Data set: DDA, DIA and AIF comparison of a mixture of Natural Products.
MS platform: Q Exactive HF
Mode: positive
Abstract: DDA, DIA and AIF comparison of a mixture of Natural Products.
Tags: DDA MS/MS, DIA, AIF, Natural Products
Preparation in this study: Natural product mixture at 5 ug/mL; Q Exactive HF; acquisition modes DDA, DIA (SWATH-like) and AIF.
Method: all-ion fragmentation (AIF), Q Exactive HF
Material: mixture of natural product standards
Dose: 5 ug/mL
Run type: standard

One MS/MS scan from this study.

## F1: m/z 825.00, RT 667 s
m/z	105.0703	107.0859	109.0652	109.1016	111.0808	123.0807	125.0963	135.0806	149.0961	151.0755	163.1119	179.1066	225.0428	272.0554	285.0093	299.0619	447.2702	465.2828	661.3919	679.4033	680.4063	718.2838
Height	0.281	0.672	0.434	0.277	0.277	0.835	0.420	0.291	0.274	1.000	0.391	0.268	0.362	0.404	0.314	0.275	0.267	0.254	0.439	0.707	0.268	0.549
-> Likely siloxane background ion. A better scan would help confirm this. Confidence 0.93.
